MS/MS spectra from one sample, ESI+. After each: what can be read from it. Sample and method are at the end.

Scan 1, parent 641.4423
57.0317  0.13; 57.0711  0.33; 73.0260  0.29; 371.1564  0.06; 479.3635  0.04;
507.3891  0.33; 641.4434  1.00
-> Fragments with one fitting formula: 57.0711 C4H9+, 57.0317 C3H5O+. tR 4.0 min.

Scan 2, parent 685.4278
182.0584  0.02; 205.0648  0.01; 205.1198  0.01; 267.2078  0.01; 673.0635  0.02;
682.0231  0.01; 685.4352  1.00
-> Composition C42H63NaO4P+; not identified further. This ion alone may not settle the call. tR 3.9 min.

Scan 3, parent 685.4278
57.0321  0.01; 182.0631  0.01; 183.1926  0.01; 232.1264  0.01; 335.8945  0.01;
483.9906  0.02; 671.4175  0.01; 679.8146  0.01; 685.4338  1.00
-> Ion formula probably C42H63NaO4P+. This ion alone may not settle the call. tR 3.9 min.

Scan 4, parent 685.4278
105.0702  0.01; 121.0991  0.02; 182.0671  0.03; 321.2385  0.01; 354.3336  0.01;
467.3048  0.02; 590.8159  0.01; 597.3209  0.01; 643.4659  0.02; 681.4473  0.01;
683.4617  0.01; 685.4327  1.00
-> Ion formula probably C42H63NaO4P+. This ion alone may not settle the call. tR 3.9 min.

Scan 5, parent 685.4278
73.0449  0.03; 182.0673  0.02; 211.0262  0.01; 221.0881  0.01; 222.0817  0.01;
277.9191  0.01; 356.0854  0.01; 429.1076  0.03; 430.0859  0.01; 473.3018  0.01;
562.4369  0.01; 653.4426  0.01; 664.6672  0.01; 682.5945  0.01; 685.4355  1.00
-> Ion formula probably C42H63NaO4P+. This ion alone may not settle the call. tR 4.0 min.

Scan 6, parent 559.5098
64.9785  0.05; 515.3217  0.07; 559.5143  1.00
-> Composition C34H68N2NaO2+; not identified further. This ion alone may not settle the call. tR 4.0 min.

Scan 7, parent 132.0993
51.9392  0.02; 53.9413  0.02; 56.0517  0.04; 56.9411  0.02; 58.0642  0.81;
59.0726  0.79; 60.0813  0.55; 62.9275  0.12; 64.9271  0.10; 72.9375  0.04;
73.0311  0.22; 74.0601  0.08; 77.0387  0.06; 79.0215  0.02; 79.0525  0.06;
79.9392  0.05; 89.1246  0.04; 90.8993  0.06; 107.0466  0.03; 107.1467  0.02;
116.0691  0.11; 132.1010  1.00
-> Fragments with one fitting formula: 116.0691 C5H10NO2+, 74.0601 C3H8NO+, 60.0813 C3H10N+, 58.0642 C3H8N+. tR 4.1 min.

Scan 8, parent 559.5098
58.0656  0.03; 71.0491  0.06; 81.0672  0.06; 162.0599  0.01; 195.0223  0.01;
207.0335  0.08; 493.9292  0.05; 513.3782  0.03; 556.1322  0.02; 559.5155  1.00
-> Composition C34H68N2NaO2+; not identified further. This ion alone may not settle the call. tR 3.9 min.

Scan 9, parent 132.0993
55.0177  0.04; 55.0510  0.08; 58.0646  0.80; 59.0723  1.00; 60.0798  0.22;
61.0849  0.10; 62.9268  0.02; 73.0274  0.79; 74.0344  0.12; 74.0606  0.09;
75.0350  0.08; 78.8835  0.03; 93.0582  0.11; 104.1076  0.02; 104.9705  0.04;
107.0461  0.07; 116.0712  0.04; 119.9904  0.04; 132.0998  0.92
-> Fragments with one fitting formula: 74.0606 C3H8NO+, 73.0274 C3H5O2+, 60.0798 C3H10N+, 58.0646 C3H8N+. tR 4.0 min.

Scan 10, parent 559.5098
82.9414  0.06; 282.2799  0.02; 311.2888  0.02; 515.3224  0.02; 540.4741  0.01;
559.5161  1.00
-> Composition C34H68N2NaO2+; not identified further. This ion alone may not settle the call. tR 3.9 min.

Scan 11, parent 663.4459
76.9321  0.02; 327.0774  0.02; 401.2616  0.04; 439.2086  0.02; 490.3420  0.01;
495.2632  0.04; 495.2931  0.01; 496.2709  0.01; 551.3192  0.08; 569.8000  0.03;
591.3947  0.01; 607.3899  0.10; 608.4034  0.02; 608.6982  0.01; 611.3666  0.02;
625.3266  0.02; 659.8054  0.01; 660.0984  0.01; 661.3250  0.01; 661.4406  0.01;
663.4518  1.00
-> Composition C42H64O4P+; not identified further. This scan alone may not settle the call. tR 3.9 min.

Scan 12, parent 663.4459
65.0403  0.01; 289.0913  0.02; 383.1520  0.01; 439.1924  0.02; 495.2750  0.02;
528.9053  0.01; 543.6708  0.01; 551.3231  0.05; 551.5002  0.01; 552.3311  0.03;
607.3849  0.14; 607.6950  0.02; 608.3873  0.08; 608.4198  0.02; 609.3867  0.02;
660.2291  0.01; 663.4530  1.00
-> Likely formula C42H63O4P ([M+H]+, ion C42H64O4P+). This scan alone may not settle the call. Confidence 0.89. tR 3.9 min.
Ranked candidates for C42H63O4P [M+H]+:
  Tris(2,4-di-tert-butylphenyl)phosphate, CC(C)(C)c1ccc(OP(=O)(Oc2ccc(C(C)(C)C)cc2C(C)(C)C)Oc2ccc(C(C)(C)C)cc2C(C)(C)C)c(C(C)(C)C)c1, p=0.35
  none of these, p=0.65
Annotated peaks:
  551.3231: C34H48O4P+
  607.3849: C38H56O4P+
  663.4530: precursor

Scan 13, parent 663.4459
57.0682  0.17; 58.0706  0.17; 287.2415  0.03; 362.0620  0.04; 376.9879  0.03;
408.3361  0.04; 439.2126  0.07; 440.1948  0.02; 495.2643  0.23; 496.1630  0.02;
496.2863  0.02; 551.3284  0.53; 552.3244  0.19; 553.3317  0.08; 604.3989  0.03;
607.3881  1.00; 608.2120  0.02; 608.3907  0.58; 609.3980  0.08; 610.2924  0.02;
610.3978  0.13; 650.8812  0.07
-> Likely Tris(2,4-di-tert-butylphenyl)phosphate, CC(C)(C)c1ccc(OP(=O)(Oc2ccc(C(C)(C)C)cc2C(C)(C)C)Oc2ccc(C(C)(C)C)cc2C(C)(C)C)c(C(C)(C)C)c1 (C42H63O4P, [M+H]+). Likely class: Organic phosphoric acids and derivatives. Confidence 0.86. tR 3.9 min.
Ranked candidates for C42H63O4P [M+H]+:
  Tris(2,4-di-tert-butylphenyl)phosphate, CC(C)(C)c1ccc(OP(=O)(Oc2ccc(C(C)(C)C)cc2C(C)(C)C)Oc2ccc(C(C)(C)C)cc2C(C)(C)C)c(C(C)(C)C)c1, p=0.86
  none of these, p=0.14
Annotated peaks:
  57.0682: C4H9+ (*C(C)(C)C)
  495.2643: C30H40O4P+
  551.3284: C34H48O4P+
  607.3881: C38H56O4P+

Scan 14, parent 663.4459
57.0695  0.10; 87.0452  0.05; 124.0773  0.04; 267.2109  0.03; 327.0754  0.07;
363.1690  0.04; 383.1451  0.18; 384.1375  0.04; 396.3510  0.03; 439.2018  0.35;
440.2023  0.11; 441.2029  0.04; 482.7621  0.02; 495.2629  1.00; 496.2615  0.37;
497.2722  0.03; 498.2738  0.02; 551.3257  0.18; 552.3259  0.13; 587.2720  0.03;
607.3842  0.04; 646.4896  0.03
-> Likely Tris(2,4-di-tert-butylphenyl)phosphate, CC(C)(C)c1ccc(OP(=O)(Oc2ccc(C(C)(C)C)cc2C(C)(C)C)Oc2ccc(C(C)(C)C)cc2C(C)(C)C)c(C(C)(C)C)c1 (C42H63O4P, [M+H]+). Likely class: Organic phosphoric acids and derivatives. Confidence 0.82. tR 3.9 min.
Ranked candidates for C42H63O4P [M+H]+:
  Tris(2,4-di-tert-butylphenyl)phosphate, CC(C)(C)c1ccc(OP(=O)(Oc2ccc(C(C)(C)C)cc2C(C)(C)C)Oc2ccc(C(C)(C)C)cc2C(C)(C)C)c(C(C)(C)C)c1, p=0.82
  none of these, p=0.18
Annotated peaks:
  57.0695: C4H9+ (*C(C)(C)C)
  327.0754: C18H16O4P+
  439.2018: C26H32O4P+
  495.2629: C30H40O4P+
  551.3257: C34H48O4P+

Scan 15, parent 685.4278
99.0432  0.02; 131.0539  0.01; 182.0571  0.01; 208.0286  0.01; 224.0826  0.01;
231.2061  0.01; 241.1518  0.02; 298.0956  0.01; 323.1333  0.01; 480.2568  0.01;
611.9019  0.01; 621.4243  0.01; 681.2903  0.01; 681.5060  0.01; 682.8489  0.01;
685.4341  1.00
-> Composition C42H63NaO4P+; not identified further. This ion alone may not settle the call. tR 3.9 min.

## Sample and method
Species: Antarctic bacteria
MS platform: Agilent QTOF
This injection: treatment: sodium nitroprusside (SNP); medium: R2YE
Dataset: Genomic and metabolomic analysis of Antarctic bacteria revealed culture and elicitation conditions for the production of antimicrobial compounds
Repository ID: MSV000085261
